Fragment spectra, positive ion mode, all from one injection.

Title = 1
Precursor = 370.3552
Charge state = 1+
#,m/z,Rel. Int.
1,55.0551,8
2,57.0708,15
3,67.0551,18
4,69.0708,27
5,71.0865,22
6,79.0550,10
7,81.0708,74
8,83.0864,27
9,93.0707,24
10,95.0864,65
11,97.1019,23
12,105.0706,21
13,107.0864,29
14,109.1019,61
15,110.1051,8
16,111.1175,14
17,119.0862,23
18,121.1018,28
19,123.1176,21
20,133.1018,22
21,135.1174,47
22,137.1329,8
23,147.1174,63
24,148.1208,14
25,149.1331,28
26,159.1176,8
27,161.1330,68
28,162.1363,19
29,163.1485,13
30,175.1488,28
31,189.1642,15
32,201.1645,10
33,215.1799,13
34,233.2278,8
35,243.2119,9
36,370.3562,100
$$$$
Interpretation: Ion formula C27H45+; adduct and structure open. What was isolated is the M+1 isotope of that ion. Elutes at 15.2 min.

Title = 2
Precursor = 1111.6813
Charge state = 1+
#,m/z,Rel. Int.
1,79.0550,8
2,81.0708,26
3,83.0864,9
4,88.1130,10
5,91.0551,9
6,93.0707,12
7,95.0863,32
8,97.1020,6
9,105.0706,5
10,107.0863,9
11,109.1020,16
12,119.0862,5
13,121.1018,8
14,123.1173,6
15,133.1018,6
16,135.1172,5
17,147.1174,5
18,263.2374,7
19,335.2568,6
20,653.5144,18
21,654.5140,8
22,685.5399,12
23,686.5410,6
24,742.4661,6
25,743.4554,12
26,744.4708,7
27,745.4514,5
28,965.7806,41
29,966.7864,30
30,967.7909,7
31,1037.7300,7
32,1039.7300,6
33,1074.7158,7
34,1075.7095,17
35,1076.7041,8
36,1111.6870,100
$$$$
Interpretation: Losses from the precursor: HCl to 1075.7095. Low-mass fragments fit 147.1174 C11H15+, 135.1172 C10H15+, 133.1018 C10H13+, 123.1173 C9H15+, 121.1018 C9H13+, 119.0862 C9H11+, 109.1020 C8H13+, 107.0863 C8H11+, 105.0706 C8H9+, 97.1020 C7H13+, 95.0863 C7H11+, 93.0707 C7H9+, 91.0551 C7H7+, 88.1130 C5H14N+, 83.0864 C6H11+, 81.0708 C6H9+, 79.0550 C6H7+. Often a marker: 91.0551 (benzyl or tropylium); isomers are possible. Elutes at 15.2 min.

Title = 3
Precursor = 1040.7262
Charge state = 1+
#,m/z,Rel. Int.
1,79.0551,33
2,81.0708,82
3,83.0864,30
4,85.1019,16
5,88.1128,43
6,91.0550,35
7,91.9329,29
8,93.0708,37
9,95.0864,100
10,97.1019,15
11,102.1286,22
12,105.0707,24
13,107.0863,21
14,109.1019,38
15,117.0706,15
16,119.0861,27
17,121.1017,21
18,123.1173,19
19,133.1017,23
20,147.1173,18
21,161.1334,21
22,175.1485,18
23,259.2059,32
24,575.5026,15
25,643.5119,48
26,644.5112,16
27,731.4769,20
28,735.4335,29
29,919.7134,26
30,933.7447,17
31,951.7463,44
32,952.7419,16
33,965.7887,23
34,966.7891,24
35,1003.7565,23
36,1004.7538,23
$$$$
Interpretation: Losses from the precursor: HCl to 1004.7538. Low-mass fragments fit 161.1334 C12H17+, 147.1173 C11H15+, 133.1017 C10H13+, 123.1173 C9H15+, 121.1017 C9H13+, 119.0861 C9H11+, 117.0706 C9H9+, 109.1019 C8H13+, 107.0863 C8H11+, 105.0707 C8H9+, 102.1286 C6H16N+, 97.1019 C7H13+, 95.0864 C7H11+, 93.0708 C7H9+, 91.0550 C7H7+, 88.1128 C5H14N+, 85.1019 C6H13+, 83.0864 C6H11+, 81.0708 C6H9+, 79.0551 C6H7+. Often a marker: 91.0550 (benzyl or tropylium); isomers are possible. Elutes at 15.2 min.

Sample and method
Organism: Homo sapiens
Mass spectrometer: Q-Exactive
Preparation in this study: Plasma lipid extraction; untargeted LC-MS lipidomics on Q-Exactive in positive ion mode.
Method: positive mode LC-MS, Q-Exactive
Clinical group: early-stage lung cancer
Material: plasma
Data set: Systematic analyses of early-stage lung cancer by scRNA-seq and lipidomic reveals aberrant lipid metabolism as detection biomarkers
